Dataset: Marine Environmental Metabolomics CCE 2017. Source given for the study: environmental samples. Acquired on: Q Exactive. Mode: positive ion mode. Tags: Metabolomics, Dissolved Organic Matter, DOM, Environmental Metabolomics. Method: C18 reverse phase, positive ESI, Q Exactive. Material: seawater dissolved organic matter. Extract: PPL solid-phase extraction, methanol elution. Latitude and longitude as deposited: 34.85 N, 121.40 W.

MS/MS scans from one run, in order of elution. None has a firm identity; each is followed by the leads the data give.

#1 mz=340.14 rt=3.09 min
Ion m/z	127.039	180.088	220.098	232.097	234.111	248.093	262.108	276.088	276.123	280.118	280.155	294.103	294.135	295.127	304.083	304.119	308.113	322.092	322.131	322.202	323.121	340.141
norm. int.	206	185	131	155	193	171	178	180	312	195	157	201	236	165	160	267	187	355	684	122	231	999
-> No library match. Formula: undetermined.

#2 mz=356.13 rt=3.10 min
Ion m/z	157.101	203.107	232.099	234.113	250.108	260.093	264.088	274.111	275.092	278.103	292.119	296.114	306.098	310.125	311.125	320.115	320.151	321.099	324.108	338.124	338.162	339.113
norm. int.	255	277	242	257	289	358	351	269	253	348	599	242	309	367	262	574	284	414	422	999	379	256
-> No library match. Formula: undetermined.

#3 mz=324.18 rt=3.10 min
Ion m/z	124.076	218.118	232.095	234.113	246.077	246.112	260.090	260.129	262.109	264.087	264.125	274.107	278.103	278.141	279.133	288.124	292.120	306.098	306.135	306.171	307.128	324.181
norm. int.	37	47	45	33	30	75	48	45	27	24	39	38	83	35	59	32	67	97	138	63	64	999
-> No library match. Formula: undetermined. By mass alone: 124.076 C7H10NO+.

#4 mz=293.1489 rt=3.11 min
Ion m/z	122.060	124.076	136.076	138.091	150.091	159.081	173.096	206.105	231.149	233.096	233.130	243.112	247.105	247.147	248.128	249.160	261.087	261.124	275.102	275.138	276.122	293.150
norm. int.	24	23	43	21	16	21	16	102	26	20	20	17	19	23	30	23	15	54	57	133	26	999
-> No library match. Formula: undetermined. By mass alone: 150.091 C9H12NO+, 136.076 C8H10NO+, 124.076 C7H10NO+, 122.060 C7H8NO+. Commonly read as 136.076 (tyrosine immonium), though other structures fit.

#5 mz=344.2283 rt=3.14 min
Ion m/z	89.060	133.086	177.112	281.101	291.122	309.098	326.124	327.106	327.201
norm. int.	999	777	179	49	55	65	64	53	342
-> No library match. Formula: undetermined. By mass alone: 133.086 C6H13O3+, 89.060 C4H9O2+. Commonly read as 133.086 (polyethylene glycol unit), 89.060 (polyethylene glycol unit), though other structures fit.

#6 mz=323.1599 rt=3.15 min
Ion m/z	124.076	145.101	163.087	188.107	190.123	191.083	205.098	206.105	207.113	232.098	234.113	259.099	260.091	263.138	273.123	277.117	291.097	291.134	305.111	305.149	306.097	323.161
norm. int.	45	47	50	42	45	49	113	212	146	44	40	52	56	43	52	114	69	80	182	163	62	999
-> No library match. Formula: undetermined. By mass alone: 145.101 C11H13+.

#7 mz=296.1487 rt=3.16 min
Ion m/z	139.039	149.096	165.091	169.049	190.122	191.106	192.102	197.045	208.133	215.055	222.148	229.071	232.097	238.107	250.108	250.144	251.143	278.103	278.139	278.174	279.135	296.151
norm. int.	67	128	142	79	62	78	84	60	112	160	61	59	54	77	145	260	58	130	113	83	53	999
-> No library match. Formula: undetermined. By mass alone: 149.096 C10H13O+, 139.039 C7H7O3+.

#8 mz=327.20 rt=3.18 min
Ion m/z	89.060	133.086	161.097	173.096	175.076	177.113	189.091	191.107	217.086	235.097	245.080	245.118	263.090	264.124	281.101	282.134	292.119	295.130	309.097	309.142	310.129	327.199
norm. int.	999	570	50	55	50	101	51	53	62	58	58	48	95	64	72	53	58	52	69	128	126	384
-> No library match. Formula: undetermined. By mass alone: 133.086 C6H13O3+, 89.060 C4H9O2+. Commonly read as 133.086 (polyethylene glycol unit), 89.060 (polyethylene glycol unit), though other structures fit.

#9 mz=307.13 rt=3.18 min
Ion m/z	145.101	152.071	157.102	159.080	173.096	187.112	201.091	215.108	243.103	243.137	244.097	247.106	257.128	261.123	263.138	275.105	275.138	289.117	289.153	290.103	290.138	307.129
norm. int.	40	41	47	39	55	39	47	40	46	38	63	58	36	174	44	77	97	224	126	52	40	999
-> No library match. Formula: undetermined. By mass alone: 152.071 C8H10NO2+, 145.101 C11H13+.

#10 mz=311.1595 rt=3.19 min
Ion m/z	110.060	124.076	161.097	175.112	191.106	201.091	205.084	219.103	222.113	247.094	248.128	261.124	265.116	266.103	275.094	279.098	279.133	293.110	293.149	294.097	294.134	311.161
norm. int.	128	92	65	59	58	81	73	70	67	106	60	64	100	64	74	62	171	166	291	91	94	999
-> Likely metal adduct ion. Estimated probability 0.56.

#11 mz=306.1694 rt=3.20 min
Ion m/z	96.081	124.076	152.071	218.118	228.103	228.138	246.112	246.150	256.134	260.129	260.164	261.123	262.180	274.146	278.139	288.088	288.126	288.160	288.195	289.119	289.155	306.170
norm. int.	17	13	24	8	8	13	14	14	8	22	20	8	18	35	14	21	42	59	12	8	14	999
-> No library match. Formula: undetermined. By mass alone: 152.071 C8H10NO2+, 96.081 C6H10N+.

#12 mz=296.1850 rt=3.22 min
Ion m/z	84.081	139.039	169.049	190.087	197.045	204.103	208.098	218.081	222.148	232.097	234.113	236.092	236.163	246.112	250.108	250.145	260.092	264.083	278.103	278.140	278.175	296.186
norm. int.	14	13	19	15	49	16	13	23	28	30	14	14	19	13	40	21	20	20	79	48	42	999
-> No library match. Formula: undetermined. By mass alone: 139.039 C7H7O3+, 84.081 C5H10N+. Commonly read as 84.081 (lysine or pipecolate immonium), though other structures fit.

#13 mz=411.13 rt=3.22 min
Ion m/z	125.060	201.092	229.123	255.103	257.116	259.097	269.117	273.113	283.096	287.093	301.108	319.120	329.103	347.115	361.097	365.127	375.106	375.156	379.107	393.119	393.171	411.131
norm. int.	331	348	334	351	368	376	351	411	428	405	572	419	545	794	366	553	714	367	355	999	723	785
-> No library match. Formula: undetermined.

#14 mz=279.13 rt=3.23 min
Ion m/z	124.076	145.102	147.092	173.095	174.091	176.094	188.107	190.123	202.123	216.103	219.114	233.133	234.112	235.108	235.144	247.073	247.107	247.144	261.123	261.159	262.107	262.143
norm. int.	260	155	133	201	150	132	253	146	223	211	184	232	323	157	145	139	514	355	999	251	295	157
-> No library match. Formula: undetermined.

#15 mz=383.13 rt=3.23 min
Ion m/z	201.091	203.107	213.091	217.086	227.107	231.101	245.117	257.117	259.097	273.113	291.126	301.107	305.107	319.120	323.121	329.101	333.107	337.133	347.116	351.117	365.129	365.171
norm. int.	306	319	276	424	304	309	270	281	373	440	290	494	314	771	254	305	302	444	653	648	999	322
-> Probably not a sample metabolite as such: calcium adduct ion, CaC18H28O4Cl+. Estimated probability 0.62.

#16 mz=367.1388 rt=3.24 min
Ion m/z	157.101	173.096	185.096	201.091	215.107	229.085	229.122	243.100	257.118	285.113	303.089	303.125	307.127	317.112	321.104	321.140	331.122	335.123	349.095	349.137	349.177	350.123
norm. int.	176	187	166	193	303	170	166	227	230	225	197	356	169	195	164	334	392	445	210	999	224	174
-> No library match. Formula: undetermined.

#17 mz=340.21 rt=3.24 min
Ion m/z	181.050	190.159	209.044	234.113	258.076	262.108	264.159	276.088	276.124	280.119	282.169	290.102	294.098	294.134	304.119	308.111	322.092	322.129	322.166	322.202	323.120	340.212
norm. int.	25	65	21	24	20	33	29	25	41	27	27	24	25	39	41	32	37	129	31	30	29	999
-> Probably not a sample metabolite as such: calcium adduct ion, CaC12H34N3O5+. Estimated probability 0.53.

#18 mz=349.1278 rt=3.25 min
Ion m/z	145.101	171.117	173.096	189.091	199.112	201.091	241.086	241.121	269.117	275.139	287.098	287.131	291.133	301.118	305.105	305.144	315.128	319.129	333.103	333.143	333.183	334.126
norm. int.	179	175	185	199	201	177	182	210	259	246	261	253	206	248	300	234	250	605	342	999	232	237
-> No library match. Formula: undetermined. By mass alone: 171.117 C13H15+, 145.101 C11H13+.

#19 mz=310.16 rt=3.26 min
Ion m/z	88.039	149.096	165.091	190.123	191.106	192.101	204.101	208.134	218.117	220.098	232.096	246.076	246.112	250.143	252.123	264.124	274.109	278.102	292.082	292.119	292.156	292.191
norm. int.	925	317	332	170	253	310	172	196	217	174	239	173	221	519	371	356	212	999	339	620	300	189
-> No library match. Formula: undetermined. By mass alone: 88.039 C3H6NO2+.

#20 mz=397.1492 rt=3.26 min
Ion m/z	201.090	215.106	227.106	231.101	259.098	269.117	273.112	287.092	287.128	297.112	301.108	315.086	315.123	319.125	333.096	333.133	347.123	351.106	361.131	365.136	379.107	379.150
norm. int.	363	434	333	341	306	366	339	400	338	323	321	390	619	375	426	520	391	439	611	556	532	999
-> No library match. Formula: undetermined.

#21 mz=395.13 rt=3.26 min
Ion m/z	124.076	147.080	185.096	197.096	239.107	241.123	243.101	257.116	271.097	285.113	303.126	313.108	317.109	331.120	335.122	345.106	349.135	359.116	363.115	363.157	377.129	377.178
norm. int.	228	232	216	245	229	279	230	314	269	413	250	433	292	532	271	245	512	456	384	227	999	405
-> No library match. Formula: undetermined. By mass alone: 124.076 C7H10NO+.

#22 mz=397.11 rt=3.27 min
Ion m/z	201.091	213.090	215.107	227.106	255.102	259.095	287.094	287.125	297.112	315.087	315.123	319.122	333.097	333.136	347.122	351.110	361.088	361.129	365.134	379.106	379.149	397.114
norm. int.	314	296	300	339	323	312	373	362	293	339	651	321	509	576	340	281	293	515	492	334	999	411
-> Probably not a sample metabolite as such: calcium adduct ion, CaC16H25N2O5S+. Estimated probability 0.73.
